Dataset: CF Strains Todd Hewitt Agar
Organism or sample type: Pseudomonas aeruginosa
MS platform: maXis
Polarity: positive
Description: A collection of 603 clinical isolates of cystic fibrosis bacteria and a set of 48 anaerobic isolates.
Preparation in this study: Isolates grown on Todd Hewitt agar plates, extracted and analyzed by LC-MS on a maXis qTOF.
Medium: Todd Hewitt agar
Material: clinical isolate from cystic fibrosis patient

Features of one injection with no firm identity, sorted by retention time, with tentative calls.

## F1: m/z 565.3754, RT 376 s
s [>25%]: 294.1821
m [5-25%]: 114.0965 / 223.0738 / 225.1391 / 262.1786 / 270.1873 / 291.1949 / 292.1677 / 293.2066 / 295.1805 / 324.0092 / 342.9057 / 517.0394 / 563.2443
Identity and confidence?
Ion formula probably C36H50N2NaO2+. This ion alone may not settle the call. Confidence 0.80.
Peaks: 295.1805 C19H23N2O+ | 225.1391 C15H17N2+

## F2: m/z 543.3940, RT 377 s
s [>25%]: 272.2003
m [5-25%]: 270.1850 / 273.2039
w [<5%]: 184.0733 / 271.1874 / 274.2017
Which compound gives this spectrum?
Ion formula probably C36H51N2O2+. A better scan would help confirm this. Confidence 0.81.
Peaks: 272.2003 C18H26NO+ | 270.1850 C18H24NO+

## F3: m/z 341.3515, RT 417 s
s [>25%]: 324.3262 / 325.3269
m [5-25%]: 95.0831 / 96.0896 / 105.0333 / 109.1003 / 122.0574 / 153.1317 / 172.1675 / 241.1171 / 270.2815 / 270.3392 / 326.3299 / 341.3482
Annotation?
Ion C21H45N2O+, likely [M+H]+ of C21H44N2O; structure open.

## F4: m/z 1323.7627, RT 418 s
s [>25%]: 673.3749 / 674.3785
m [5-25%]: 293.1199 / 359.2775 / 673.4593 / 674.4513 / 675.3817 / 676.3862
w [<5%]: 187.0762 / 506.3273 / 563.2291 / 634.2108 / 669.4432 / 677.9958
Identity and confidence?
Ion formula probably C64H116NaO26+. This ion alone may not settle the call. Some main peaks are unassigned, so the spectrum may be mixed.

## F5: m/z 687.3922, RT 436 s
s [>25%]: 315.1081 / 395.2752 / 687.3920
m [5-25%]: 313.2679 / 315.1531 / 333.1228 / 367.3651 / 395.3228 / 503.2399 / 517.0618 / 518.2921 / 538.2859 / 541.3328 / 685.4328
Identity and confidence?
Ion formula probably C33H60NaO13+.

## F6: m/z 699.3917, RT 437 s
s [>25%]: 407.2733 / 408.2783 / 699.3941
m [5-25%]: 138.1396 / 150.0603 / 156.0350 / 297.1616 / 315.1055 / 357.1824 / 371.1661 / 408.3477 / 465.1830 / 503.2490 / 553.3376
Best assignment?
Ranked ion formulas (unconfirmed): C42H50F3N4O2+ (score 0.34, explains 92%).

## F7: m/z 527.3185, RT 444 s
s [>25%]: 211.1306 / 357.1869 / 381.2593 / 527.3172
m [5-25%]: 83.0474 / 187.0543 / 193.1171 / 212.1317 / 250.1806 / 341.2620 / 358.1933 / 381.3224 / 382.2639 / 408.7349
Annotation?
Likely Rha-C10-C10, CCCCCCCC(CC(=O)O)OC(=O)CC(CCCCCCC)OC1OC(C)C(O)C(O)C1O or a close isomer (C26H48O9, [M+Na]+). Confidence 0.75.
Chance of each structure for C26H48O9 [M+Na]+: Rha-C10-C10, CCCCCCCC(CC(=O)O)OC(=O)CC(CCCCCCC)OC1OC(C)C(O)C(O)C1O (0.43) | CC1OC(OCCCCCCCCCC(=O)OCCCCCCCCCC(=O)O)C(O)C(O)C1O (0.07) | CCCCCCCCC(OC(=O)CC(CCCCCCC)OC1OC(C)C(O)C(O)C1O)C(=O)O (0.06) | none of these (0.44)
Peaks: 527.3172 C26H48NaO9+ precursor | 381.2593 C20H38NaO5+ | 83.0474 C3H8NaO+

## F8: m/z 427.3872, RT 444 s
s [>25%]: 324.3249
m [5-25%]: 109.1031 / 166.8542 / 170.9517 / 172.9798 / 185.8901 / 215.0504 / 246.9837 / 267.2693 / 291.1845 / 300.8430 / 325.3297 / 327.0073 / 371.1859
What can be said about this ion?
Ion C25H51N2O3+, likely [M+H]+ of C25H50N2O3; structure open. A better scan would help confirm this. Confidence 0.85.
Chance of each structure for C25H50N2O3 [M+H]+: carboxymethyl-dimethyl-[3-(octadecanoylamino)propyl]azanium, CCCCCCCCCCCCCCCCCC(=O)NCCC[N+](C)(C)CC(=O)[O-] (0.31) | CC(C)CCCCCCCCCCCCCCC(=O)NCCC[N+](C)(C)CC(=O)[O-] (0.06) | none of these (0.63)
Peaks: 324.3249 C21H42NO+ | 267.2693 C18H35O+

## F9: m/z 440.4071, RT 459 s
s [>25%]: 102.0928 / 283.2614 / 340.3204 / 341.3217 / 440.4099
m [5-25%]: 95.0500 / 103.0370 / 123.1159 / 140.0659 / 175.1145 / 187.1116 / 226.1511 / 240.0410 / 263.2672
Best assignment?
Fragments with one fitting formula: 95.0500 C6H7O+.

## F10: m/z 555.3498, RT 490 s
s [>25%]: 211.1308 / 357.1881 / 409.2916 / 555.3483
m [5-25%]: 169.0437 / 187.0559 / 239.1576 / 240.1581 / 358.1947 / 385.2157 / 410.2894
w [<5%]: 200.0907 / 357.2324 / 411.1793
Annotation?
Ion formula probably C28H52NaO9+. Confidence 0.60.
Chance of each structure for C28H52O9 [M+Na]+: CCCCCCCCCC(CC(=O)O)OC(=O)CC(CCCCCCC)OC1OC(C)C(O)C(O)C1O (0.09) | CCCCCCCCCC(CC(=O)OC(CCCCCCC)CC(=O)O)OC1OC(C)C(O)C(O)C1O (0.04) | none of these (0.87)
Peaks: 555.3483 C28H52NaO9+ precursor | 409.2916 C22H42NaO5+ | 385.2157 C18H34NaO7+ | 187.0559 C6H12NaO5+

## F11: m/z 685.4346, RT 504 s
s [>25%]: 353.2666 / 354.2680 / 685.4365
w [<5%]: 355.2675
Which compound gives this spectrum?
The ion is C42H63NaO4P+. This ion alone may not settle the call.

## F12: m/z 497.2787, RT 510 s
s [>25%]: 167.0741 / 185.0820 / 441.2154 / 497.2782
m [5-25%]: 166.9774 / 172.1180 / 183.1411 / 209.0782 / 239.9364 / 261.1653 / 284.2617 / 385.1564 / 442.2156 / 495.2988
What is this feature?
Ion formula probably C28H43NaO4P+. This ion alone may not settle the call.

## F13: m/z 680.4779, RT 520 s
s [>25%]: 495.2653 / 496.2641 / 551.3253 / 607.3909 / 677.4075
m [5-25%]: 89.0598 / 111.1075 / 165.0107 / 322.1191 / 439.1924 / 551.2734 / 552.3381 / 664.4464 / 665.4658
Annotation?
Ion formula probably C42H67NO4P+. A better scan would help confirm this.

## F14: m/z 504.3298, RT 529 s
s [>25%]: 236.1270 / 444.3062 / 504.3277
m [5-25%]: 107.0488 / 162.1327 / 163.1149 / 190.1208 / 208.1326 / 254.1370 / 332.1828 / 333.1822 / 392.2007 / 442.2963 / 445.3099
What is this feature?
Ion formula probably C27H47NNaO6+. Confidence 0.61.
Peaks: 504.3277 C27H47NNaO6+ precursor | 444.3062 C25H43NNaO4+ | 392.2007 C19H31NNaO6+ | 332.1828 C17H27NNaO4+ | 208.1326 C12H18NO2+ | 107.0488 C7H7O+

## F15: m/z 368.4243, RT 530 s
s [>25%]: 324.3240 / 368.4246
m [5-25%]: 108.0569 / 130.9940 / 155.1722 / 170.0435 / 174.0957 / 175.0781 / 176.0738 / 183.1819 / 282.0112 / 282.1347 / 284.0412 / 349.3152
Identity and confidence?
Ion formula probably C25H54N+. A better scan would help confirm this. Some main peaks are unassigned, so the spectrum may be mixed.
